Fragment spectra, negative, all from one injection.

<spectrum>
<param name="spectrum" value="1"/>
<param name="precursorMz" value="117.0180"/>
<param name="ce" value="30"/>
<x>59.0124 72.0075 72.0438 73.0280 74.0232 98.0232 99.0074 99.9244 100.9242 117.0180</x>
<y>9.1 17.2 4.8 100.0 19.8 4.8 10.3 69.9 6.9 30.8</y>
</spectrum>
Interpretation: Losses from the precursor: CO2 to 73.0280. Small ions: 73.0280 C3H5O2-, 72.0075 C2H2NO2-, 59.0124 C2H3O2-. No confident formula. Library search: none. The spectrum may be mixed. Observed at 9.6 min.

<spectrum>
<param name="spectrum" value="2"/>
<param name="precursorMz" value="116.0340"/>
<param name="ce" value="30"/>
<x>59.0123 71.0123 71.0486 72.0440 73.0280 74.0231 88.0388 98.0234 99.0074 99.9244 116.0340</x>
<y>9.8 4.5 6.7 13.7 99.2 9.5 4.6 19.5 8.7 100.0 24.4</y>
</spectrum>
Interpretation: Likely formula C4H7NO3 ([M-H]-, ion C4H6NO3-). A better scan would help confirm this. The spectrum may be mixed. Observed at 9.6 min.
Peak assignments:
m/z 59.0123 C2H3O2- (C2H3NO lost)
m/z 71.0123 C3H3O2- (CH3NO lost)
m/z 72.0440 C3H6NO- (CO2 lost)
m/z 73.0280 C3H5O2- (HNCO lost)
m/z 74.0231 C2H4NO2- (C2H2O lost)
m/z 88.0388 C3H6NO2- (CO lost)
m/z 98.0234 C4H4NO2- (H2O lost)
m/z 99.0074 C4H3O3- (NH3 lost)
m/z 116.0340 precursor
Candidates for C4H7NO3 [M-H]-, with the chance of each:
0.44 Succinamic acid, NC(=O)CCC(=O)O
0.05 3-amino-2-methyl-3-oxopropanoic acid, CC(C(N)=O)C(=O)O
0.51 other

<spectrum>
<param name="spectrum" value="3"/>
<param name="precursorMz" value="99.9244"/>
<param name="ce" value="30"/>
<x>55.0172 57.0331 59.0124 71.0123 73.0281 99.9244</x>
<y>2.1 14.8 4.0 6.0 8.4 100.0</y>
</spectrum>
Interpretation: No confident formula. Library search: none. Observed at 9.6 min.

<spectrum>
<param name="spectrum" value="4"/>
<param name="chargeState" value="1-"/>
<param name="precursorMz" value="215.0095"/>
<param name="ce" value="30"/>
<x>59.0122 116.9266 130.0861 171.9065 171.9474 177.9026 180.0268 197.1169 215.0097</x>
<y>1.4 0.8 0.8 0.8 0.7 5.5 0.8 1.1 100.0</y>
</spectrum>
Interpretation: Likely inorganic or metal-containing ion. A better scan would help confirm this. Observed at 9.6 min.

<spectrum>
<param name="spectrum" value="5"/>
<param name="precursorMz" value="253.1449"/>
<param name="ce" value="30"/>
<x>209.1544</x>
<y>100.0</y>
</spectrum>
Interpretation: Likely formula C14H22O4 ([M-H]-, ion C14H21O4-). Observed at 9.6 min.
Peak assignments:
m/z 209.1544 C13H21O2- (CO2 lost)
Candidates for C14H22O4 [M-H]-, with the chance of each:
0.14 C=C1C(=O)OC(CCCCCCCC)C1C(=O)O
0.86 other

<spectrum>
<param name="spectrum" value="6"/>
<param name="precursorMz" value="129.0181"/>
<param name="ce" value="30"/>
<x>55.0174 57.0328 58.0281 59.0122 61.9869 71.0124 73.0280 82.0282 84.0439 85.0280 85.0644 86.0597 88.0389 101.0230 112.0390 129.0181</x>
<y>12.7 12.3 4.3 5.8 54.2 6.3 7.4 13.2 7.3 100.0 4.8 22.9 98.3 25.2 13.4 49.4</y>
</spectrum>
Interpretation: Best ion formula, uncertain: C5H5O4-. May be an in-source fragment. The spectrum may be mixed. Observed at 9.6 min.

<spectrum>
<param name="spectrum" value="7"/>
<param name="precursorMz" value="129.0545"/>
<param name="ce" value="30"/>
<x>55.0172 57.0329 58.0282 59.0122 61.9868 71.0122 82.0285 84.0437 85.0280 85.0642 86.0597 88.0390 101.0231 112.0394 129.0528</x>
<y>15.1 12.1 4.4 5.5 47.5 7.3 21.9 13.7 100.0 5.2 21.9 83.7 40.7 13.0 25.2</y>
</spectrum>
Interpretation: Losses from the precursor: C2H4 to 101.0231. Small ions: 88.0390 C3H6NO2-, 71.0122 C3H3O2-, 59.0122 C2H3O2-, 57.0329 C3H5O-, 55.0172 C3H3O-. No confident formula. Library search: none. The spectrum may be mixed. Observed at 9.6 min.

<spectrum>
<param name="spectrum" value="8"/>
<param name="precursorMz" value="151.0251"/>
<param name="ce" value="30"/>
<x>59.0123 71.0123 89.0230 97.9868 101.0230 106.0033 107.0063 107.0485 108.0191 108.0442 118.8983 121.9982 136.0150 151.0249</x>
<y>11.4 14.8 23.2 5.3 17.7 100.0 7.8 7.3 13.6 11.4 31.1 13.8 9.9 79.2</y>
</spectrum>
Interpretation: Losses from the precursor: CH3NO to 106.0033. Small ions: 89.0230 C3H5O3-, 71.0123 C3H3O2-, 59.0123 C2H3O2-. Possible markers: 89.0230 (lactate). No confident formula. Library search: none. The spectrum may be mixed. Observed at 9.7 min.

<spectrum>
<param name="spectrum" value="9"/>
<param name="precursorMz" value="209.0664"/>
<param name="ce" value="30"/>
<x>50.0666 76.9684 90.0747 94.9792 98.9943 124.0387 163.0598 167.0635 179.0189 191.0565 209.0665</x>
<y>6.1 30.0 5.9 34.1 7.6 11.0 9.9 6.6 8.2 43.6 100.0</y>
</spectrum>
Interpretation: The ion is C7H13O7-. This ion alone may not settle the call. The spectrum may be mixed. Observed at 9.7 min.

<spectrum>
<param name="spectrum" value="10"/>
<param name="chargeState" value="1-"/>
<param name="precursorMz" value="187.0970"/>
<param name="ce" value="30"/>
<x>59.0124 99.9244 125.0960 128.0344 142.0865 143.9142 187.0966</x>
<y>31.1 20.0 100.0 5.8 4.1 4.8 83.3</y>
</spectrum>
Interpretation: [M-H]- of C9H16O4; best candidate, uncertain: Azelaic acid, O=C(O)CCCCCCCC(=O)O. Likely class: Fatty Acyls. Observed at 9.7 min.
Peak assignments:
m/z 59.0124 C2H3O2-
m/z 125.0960 C8H13O- (CH2O3 lost)
m/z 187.0966 precursor
Candidates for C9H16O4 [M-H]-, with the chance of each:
0.53 Azelaic acid, O=C(O)CCCCCCCC(=O)O
0.06 3-ethylheptanedioic acid, CCC(CCCC(=O)O)CC(=O)O
0.05 3,4-dimethylheptanedioic acid, CC(CCC(=O)O)C(C)CC(=O)O
0.36 other

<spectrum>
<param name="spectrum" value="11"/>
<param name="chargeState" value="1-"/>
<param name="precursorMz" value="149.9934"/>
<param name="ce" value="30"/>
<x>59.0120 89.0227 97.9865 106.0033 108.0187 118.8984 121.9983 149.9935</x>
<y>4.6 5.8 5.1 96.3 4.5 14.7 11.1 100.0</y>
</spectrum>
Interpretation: Likely formula C5HN3O3 ([M-H]-, ion C5N3O3-). Observed at 9.7 min.
Peak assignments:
m/z 106.0033 C4N3O- (CO2 lost)
m/z 121.9983 C4N3O2- (CO lost)
m/z 149.9935 precursor
Candidates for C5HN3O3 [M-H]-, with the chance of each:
0.06 [1,3]oxazolo[5,4-d]pyrimidine-2,5-dione, O=C1N=CC2=NC(=O)OC2=N1
0.05 [1,2]oxazolo[3,4-d]pyridazine-3,7-dione, O=C1N=NC=C2C(=O)ON=C12
0.89 other

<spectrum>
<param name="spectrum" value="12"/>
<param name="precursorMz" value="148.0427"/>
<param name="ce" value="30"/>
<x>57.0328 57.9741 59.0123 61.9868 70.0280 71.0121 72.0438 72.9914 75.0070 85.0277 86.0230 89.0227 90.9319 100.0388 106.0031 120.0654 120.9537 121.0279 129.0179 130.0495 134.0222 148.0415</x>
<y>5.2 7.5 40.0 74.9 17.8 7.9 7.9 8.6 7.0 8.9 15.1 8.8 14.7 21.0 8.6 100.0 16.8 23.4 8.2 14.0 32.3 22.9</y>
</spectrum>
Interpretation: Losses from the precursor: CH4S to 100.0388. Small ions: 86.0230 C3H4NO2-, 72.0438 C3H6NO-, 71.0121 C3H3O2-, 70.0280 C3H4NO-, 59.0123 C2H3O2-, 57.0328 C3H5O-. No confident formula. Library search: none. Observed at 9.7 min.

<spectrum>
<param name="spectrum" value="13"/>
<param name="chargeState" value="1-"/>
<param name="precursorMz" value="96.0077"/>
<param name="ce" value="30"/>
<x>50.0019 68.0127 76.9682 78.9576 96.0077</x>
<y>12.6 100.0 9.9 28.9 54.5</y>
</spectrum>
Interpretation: Losses from the precursor: CO to 68.0127, CH2O2 to 50.0019. Small ions: 68.0127 C3H2NO-. No confident formula. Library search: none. Observed at 9.7 min.

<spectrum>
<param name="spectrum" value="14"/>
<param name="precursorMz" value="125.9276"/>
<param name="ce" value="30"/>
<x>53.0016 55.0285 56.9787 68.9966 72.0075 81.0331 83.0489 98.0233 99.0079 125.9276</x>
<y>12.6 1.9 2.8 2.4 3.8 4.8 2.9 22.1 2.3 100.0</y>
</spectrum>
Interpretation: No confident formula. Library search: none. The spectrum may be mixed. Observed at 9.7 min.

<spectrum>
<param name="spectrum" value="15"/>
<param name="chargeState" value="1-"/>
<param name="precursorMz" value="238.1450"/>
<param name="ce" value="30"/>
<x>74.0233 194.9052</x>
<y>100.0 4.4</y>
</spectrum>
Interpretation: Small ions: 74.0233 C2H4NO2-. Possible markers: 74.0233 (glycinate). Formula candidates: C13H20NO3- (66% of fragment height); C10H24NO3S- (72% of fragment height). The first would be C13H21NO3 as [M-H]-. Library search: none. Observed at 9.7 min.

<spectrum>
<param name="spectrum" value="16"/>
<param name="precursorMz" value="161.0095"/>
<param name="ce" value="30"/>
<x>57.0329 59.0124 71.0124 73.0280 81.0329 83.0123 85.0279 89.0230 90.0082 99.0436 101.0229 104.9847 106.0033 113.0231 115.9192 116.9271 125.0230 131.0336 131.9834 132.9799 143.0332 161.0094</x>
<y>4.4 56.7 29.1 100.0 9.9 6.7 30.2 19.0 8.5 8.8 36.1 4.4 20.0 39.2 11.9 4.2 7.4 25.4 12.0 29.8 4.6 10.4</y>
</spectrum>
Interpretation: Formula candidates: C5H5O6- (60% of fragment height). Under C5H5O6-: assigned ions: 89.0230 C3H5O3-, 83.0123 C4H3O2-, 73.0280 C3H5O2-, 71.0124 C3H3O2-, 59.0124 C2H3O2-. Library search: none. The spectrum may be mixed. Observed at 9.7 min.

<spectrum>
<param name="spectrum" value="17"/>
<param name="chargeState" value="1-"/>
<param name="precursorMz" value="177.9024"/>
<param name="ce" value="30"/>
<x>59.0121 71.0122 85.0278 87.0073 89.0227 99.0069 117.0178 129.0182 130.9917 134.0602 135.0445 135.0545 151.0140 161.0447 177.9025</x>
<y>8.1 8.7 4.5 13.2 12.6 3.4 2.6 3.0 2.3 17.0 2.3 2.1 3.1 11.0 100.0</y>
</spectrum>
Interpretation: No confident formula. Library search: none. The spectrum may be mixed. Observed at 9.7 min.

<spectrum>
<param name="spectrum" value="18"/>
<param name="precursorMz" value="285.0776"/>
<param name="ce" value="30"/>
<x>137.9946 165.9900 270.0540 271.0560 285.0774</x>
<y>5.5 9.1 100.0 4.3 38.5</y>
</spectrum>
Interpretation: Reads as iron adduct ion (FeC13H20NONa-). Observed at 9.8 min.

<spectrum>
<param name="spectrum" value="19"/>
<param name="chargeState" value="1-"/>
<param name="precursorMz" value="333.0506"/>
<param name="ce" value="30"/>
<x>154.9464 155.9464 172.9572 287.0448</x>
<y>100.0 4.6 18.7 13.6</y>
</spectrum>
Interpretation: Likely inorganic or metal-containing ion. Observed at 9.8 min.

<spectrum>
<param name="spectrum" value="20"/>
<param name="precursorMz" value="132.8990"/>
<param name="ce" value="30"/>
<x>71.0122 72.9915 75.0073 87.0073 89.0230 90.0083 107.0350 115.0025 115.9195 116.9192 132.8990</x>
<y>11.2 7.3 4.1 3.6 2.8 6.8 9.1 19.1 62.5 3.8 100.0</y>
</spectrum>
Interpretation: No confident formula. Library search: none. The spectrum may be mixed. Observed at 9.8 min.

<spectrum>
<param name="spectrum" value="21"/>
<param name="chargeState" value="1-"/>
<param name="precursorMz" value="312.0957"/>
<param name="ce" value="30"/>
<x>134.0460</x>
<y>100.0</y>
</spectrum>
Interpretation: Best ion formula, uncertain: C11H14N5O6-. Observed at 9.8 min.

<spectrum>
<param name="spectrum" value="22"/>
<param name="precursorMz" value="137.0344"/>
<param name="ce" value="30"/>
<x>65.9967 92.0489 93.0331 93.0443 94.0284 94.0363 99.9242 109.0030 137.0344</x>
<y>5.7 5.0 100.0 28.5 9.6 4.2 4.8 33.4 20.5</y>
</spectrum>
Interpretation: Best ion formula, uncertain: C6H5N2O2-. The spectrum may be mixed. Observed at 9.8 min.

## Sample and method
Source: Mus musculus
Instrument: Thermo Q Exactive Orbitrap
Run details: method: negative mode; time: day 21 after surgery; treatment: sham surgery; material: kidney; strain: C57BL/6
Title: The metabolomic resetting effect of FG4592 in AKI to CKD transition-day 21
